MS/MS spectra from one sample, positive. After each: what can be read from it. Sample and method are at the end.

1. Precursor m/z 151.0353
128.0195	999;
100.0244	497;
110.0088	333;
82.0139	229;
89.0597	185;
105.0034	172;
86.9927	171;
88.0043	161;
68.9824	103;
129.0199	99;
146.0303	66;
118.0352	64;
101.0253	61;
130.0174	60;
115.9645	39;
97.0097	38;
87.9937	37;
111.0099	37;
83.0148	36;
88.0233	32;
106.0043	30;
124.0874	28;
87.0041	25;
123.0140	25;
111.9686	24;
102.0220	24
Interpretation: Probably not a sample metabolite as such: magnesium adduct ion, MgC5H7N2O2+. Elutes at 5.3 min.

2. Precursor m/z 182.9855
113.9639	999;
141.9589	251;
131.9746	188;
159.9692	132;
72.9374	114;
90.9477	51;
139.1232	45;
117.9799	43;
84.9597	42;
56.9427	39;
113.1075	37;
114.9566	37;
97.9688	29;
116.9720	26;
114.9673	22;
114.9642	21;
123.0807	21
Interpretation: Reads as inorganic or metal-containing ion. Elutes at 5.1 min.

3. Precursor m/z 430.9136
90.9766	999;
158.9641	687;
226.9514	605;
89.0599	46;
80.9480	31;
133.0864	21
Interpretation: Probably not a sample metabolite as such: salt cluster ion, C6H6O12Na7+. Elutes at 5.4 min.

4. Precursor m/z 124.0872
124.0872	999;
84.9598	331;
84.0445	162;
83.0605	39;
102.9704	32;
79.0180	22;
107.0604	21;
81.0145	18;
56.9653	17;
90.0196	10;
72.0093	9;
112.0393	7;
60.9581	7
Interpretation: Best ion formula, uncertain: C6H10N3+. This spectrum alone may not be enough to confirm it. Elutes at 5.2 min.

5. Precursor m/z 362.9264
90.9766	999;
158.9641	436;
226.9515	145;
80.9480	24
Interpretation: Reads as inorganic or metal-containing ion. Elutes at 5.4 min.

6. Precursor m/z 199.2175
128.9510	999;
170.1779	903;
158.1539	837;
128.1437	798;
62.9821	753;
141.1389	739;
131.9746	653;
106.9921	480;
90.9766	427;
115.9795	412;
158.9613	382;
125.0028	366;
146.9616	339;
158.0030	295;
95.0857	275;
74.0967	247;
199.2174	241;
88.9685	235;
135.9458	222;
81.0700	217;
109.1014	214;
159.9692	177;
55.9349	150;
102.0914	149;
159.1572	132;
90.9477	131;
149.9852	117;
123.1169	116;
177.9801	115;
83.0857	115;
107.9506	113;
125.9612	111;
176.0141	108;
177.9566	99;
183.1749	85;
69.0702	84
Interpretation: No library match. No confident formula. Small ions: 141.1389 C8H17N2+, 128.1437 C8H18N+, 83.0857 C6H11+, 74.0967 C4H12N+, 69.0702 C5H9+. Elutes at 5.3 min.

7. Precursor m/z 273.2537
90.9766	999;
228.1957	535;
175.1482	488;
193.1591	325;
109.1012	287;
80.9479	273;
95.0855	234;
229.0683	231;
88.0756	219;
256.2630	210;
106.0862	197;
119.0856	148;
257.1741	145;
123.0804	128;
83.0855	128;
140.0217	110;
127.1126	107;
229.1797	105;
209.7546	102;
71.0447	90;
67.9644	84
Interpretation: Best ion formula, uncertain: C15H33N2O2+. This spectrum alone may not be enough to confirm it. Some main peaks are unassigned, so the spectrum may be mixed. Elutes at 5.3 min.

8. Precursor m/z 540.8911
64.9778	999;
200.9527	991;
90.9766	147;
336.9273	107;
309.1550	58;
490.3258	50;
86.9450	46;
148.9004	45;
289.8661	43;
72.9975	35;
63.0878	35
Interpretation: Reads as inorganic or metal-containing ion. Elutes at 5.3 min.

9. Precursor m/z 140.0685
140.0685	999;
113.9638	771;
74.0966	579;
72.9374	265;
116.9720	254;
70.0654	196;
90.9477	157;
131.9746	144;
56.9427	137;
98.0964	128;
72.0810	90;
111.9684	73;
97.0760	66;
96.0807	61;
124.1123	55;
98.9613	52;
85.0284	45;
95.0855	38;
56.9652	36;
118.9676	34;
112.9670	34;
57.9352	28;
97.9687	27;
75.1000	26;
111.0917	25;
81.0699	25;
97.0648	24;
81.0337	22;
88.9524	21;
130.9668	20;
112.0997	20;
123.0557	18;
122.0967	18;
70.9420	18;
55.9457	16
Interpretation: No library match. No confident formula. Small ions: 72.0810 C4H10N+, 70.0654 C4H8N+. Possible markers: 70.0654 (proline immonium). Elutes at 5.3 min.

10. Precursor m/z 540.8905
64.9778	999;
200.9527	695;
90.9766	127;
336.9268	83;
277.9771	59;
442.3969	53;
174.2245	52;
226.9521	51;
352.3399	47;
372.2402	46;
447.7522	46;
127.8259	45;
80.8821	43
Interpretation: Reads as inorganic or metal-containing ion. Elutes at 5.2 min.

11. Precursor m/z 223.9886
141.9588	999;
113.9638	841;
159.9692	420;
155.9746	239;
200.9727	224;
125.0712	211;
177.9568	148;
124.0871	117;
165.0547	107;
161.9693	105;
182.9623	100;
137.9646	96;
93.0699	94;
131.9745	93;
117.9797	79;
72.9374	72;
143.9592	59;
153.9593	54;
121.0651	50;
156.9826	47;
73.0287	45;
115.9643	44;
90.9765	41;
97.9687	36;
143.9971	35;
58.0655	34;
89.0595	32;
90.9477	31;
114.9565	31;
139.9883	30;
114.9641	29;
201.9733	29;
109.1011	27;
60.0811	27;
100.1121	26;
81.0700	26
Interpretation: Reads as inorganic or metal-containing ion. Elutes at 5.3 min.

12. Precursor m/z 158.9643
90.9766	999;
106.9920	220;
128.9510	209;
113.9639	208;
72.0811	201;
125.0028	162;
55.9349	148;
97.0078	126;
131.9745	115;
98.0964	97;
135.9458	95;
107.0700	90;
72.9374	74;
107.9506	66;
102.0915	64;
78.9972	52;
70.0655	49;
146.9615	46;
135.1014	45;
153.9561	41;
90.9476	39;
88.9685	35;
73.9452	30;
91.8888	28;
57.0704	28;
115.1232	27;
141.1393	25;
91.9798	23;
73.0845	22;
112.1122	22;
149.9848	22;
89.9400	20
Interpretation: Reads as inorganic or metal-containing ion. A better scan would help confirm this. Elutes at 5.1 min.

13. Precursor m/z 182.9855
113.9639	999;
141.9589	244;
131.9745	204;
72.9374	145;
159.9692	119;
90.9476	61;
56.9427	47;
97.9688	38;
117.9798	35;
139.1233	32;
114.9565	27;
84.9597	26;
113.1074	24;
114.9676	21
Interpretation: Reads as inorganic or metal-containing ion. Elutes at 5.3 min.

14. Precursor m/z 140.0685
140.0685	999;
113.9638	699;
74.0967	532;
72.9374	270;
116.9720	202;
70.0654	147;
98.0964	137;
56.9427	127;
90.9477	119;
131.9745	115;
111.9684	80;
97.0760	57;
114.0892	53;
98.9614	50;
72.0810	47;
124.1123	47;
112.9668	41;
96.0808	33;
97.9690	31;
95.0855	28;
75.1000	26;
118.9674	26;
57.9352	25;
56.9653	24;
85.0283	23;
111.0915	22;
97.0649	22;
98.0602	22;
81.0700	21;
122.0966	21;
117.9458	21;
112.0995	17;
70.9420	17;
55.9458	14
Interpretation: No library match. No confident formula. Small ions: 72.0810 C4H10N+, 70.0654 C4H8N+. Possible markers: 70.0654 (proline immonium). Elutes at 5.4 min.

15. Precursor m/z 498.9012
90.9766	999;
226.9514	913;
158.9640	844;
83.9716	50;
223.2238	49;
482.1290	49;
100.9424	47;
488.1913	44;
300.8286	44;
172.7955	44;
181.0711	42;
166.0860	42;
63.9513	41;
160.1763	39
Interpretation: Probably not a sample metabolite as such: salt cluster ion, C7H3O10F6Na6+. Elutes at 5.3 min.

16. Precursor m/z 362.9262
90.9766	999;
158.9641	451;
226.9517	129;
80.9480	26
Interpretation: Reads as inorganic or metal-containing ion. Elutes at 5.2 min.

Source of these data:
MS platform: Q Exactive
Study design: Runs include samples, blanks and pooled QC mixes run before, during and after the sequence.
Method: middle of sequence
Run type: blank
Data set: Laboratory UC Berkeley Metabolomics
MassIVE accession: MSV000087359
